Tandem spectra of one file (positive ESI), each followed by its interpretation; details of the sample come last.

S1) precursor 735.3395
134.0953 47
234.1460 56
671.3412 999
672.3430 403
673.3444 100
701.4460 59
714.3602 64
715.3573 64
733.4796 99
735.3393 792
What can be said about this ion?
C37H52N4NaO8S+; most likely C37H52N4O8S as [M+Na]+. No structure assigned. This ion alone may not settle the call. (p = 0.81). RT = 3.3 min.
Peak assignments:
  134.0953 = C9H12N+
  735.3393 = precursor

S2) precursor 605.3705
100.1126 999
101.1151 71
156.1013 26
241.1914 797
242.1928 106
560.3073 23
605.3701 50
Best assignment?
Likely Belamide A, COC1=CC(=O)N(C(=O)C(Cc2ccccc2)N(C)C(=O)C(C(C)C)N(C)C(=O)C(C(C)C)N(C)C)C1Cc1ccccc1 or a close isomer (C35H48N4O5, [M+H]+). (p = 0.74). RT = 3.3 min.
Chance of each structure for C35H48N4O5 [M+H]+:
  Belamide A, COC1=CC(=O)N(C(=O)C(Cc2ccccc2)N(C)C(=O)C(C(C)C)N(C)C(=O)C(C(C)C)N(C)C)C1Cc1ccccc1 (74%)
  something else (26%)
Peak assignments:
  100.1126 = C6H14N+
  241.1914 = C13H25N2O2+
  605.3701 = precursor

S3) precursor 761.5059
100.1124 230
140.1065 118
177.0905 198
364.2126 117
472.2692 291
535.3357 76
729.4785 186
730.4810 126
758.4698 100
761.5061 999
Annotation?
C41H69N4O9+; most likely C41H68N4O9 as [M+H]+. No structure assigned. A better scan would help confirm this. (p = 0.80). RT = 3.3 min.
Chance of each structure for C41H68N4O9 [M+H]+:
  CCC(C)C(C(CC(=O)N1CCCC1C(OC)C(C)C(=O)OC(Cc1ccccc1)C(=O)OC)OC)N(C)C(=O)C(NC(=O)C(C(C)C)N(C)C)C(C)C (in silico) (12%)
  something else (88%)
Peak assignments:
  100.1124 = C6H14N+
  140.1065 = C8H14NO+
  177.0905 = C11H13O2+
  364.2126 = C20H30NO5+
  472.2692 = C27H38NO6+
  729.4785 = C40H65N4O8+ (CH4O lost)
  761.5061 = precursor

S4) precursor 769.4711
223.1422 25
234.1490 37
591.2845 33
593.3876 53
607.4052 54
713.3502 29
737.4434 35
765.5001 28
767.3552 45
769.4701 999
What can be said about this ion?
C40H66N4NaO9+; most likely C40H66N4O9 as [M+Na]+. No structure assigned. This ion alone may not settle the call. (p = 0.77). RT = 3.4 min.
Peak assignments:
  223.1422 = C10H20N2NaO2+
  234.1490 = C14H20NO2+
  737.4434 = C39H62N4NaO8+ (CH4O lost)
  769.4701 = precursor

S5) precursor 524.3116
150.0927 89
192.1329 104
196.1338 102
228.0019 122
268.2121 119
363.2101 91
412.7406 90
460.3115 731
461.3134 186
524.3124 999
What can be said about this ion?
Ion formula probably C25H47N3NaO5S+. This ion alone may not settle the call. (p = 0.84). RT = 3.4 min.
Peak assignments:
  192.1329 = C7H18N3O3+
  196.1338 = C11H18NO2+
  524.3124 = precursor

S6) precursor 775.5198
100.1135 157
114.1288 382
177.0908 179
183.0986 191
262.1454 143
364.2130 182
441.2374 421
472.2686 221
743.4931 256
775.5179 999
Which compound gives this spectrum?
Precursor loses CH4O to 743.4931. RT = 3.4 min

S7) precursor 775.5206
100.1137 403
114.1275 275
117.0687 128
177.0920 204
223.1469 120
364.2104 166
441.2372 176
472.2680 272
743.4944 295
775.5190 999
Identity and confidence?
Precursor loses CH4O to 743.4944. Small ions: 114.1275 C7H16N+. RT = 3.4 min

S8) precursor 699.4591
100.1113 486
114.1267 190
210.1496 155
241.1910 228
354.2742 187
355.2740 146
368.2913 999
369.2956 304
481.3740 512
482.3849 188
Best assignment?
Small ions: 114.1267 C7H16N+, 100.1113 C6H14N+. RT = 3.5 min

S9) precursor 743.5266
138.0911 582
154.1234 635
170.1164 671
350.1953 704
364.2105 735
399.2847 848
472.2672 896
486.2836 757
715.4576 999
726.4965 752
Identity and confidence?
Precursor loses NH3 to 726.4965. Small ions: 154.1234 C9H16NO+. RT = 3.5 min

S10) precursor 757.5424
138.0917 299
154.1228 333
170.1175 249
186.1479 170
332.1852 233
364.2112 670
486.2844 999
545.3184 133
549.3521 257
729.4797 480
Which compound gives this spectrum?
Small ions: 138.0917 C8H12NO+. RT = 3.6 min

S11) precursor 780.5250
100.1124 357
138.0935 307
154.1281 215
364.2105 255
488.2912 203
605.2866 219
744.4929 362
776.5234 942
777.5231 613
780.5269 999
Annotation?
Small ions: 100.1124 C6H14N+. RT = 3.6 min

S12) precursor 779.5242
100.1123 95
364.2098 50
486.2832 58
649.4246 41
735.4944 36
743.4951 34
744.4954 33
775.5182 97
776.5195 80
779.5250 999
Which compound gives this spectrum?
Small ions: 100.1123 C6H14N+. RT = 3.7 min

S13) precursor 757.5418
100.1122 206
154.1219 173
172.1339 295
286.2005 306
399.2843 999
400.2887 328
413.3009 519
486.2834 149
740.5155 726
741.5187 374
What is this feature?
Precursor loses NH3 to 740.5155. Small ions: 172.1339 C9H18NO2+, 100.1122 C6H14N+. RT = 3.7 min

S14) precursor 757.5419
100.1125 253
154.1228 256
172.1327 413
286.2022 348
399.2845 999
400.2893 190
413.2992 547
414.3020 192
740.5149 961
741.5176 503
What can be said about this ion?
Precursor loses NH3 to 740.5149. Small ions: 100.1125 C6H14N+. RT = 3.7 min

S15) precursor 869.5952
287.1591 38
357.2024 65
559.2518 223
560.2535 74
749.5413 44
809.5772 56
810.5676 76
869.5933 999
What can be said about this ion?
Ion formula probably C46H86NaO13+. This ion alone may not settle the call. RT = 3.9 min

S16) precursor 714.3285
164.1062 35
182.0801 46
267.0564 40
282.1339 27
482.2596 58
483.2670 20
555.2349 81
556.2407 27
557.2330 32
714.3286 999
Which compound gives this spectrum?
C37H49N5NaO6S+; most likely C37H49N5O6S as [M+Na]+. No structure assigned. A better scan would help confirm this. (p = 0.72). RT = 4.0 min.
Peak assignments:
  164.1062 = C10H14NO+
  182.0801 = C9H12NO3+
  714.3286 = precursor

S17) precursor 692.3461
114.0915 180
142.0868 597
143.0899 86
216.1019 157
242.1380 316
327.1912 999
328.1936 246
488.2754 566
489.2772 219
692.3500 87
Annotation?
C37H50N5O6S+; most likely C37H49N5O6S as [M+H]+. No structure assigned. This ion alone may not settle the call. (p = 0.71). RT = 4.0 min.
Peak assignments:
  114.0915 = C6H12NO+
  142.0868 = C7H12NO2+
  216.1019 = C13H14NO2+
  242.1380 = C12H20NO4+
  327.1912 = C16H27N2O5+
  692.3500 = precursor

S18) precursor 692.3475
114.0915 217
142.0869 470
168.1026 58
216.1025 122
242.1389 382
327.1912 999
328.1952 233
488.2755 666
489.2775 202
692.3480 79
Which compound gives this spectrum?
C37H50N5O6S+; most likely C37H49N5O6S as [M+H]+. No structure assigned. This ion alone may not settle the call. (p = 0.72). RT = 4.0 min.
Peak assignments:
  114.0915 = C6H12NO+
  142.0869 = C7H12NO2+
  168.1026 = C9H14NO2+
  216.1025 = C13H14NO2+
  327.1912 = C16H27N2O5+
  692.3480 = precursor

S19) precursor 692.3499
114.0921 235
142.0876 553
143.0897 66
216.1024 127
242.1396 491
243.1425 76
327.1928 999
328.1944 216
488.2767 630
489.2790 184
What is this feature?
C37H50N5O6S+; most likely C37H49N5O6S as [M+H]+. No structure assigned. This ion alone may not settle the call. (p = 0.72). RT = 4.1 min.
Peak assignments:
  114.0921 = C6H12NO+
  216.1024 = C13H14NO2+

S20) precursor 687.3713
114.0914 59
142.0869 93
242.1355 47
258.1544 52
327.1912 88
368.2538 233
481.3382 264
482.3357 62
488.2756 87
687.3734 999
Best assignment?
Small ions: 142.0869 C7H12NO2+. RT = 4.2 min

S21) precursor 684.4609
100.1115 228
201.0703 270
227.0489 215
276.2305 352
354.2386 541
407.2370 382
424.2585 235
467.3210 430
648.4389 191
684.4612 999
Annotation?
Precursor loses 2 H2O to 648.4389. Small ions: 100.1115 C6H14N+. RT = 4.3 min

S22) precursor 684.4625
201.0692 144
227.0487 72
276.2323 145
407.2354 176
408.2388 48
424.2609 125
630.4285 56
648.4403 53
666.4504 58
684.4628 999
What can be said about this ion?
Candidate ion formulas, none certain: C37H67NO8P+ 0.85. The first would be C37H66NO8P as [M+H]+. Under C37H67NO8P+: fragment formulas: 666.4504 C37H65NO7P+, 648.4403 C37H63NO6P+, 630.4285 C37H61NO5P+, 424.2609 C23H39NO4P+, 407.2354 C23H36O4P+, 276.2323 C18H30NO+, 201.0692 C16H9+. Precursor loses H2O to 666.4504, 2 H2O to 648.4403, 3 H2O to 630.4285. RT = 4.4 min

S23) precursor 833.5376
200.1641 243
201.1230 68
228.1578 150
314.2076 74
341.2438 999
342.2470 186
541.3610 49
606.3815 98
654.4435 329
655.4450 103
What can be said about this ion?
C43H73N6O10+; most likely C43H72N6O10 as [M+H]+. No structure assigned. Likely class: Carboxylic acids and derivatives. (p = 0.87). RT = 4.4 min.
Peak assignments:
  200.1641 = C11H22NO2+
  201.1230 = C9H17N2O3+
  314.2076 = C15H28N3O4+

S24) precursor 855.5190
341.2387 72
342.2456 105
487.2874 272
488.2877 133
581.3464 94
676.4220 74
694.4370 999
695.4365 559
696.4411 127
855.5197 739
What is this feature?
C43H72N6NaO10+; most likely C43H72N6O10 as [M+Na]+. No structure assigned. This ion alone may not settle the call. (p = 0.81). RT = 4.5 min.
Peak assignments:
  342.2456 = C14H33N5NaO3+
  855.5197 = precursor

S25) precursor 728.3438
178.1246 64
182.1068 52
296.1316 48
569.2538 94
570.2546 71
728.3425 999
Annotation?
Ion formula probably C41H47N5NaO6+. (p = 0.70). RT = 4.5 min.
Peak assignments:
  296.1316 = C10H19N5NaO4+
  728.3425 = precursor

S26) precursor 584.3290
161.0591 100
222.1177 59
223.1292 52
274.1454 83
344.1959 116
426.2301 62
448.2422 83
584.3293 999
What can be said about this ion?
Ion formula probably C30H47N3NaO7+. (p = 0.74). RT = 5.0 min.
Peak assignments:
  161.0591 = C10H9O2+
  274.1454 = C16H20NO3+
  426.2301 = C25H32NO5+
  584.3293 = precursor

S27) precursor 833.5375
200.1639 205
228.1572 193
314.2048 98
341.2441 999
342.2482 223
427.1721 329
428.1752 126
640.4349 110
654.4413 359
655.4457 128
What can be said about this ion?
C43H73N6O10+; most likely C43H72N6O10 as [M+H]+. No structure assigned. (p = 0.84). RT = 5.0 min.
Peak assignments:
  200.1639 = C11H22NO2+
  314.2048 = C10H28N5O6+

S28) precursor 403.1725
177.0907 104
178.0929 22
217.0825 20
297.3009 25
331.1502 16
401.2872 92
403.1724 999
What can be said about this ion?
C20H28NaO7+; most likely C20H28O7 as [M+Na]+. No structure assigned. (p = 0.77). RT = 5.1 min.
Chance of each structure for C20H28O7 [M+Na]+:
  CCCc1cccc(OC)c1C(=O)OC(C(=O)OC(C)C(=O)O)C(C)CC (in silico) (12%)
  something else (88%)
Peak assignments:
  177.0907 = C11H13O2+
  217.0825 = C11H14NaO3+
  331.1502 = C17H24NaO5+ (C3H4O2 lost)
  403.1724 = precursor

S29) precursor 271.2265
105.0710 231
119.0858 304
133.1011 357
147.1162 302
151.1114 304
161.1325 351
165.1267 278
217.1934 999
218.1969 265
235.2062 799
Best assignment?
C16H31O3+; most likely C16H30O3 as [M+H]+. No structure assigned. RT = 5.2 min

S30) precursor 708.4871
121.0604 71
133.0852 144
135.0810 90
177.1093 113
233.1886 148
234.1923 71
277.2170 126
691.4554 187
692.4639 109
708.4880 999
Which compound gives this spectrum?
Composition C36H70NO12+; not identified further. A better scan would help confirm this. RT = 5.3 min

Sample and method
Species: Cyanobacteria
Mass spectrometer: maXis
Study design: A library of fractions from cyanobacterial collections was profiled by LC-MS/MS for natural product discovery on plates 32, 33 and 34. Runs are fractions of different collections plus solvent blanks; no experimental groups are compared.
Project: Cyanobacteria Plate 32 33 34
Repository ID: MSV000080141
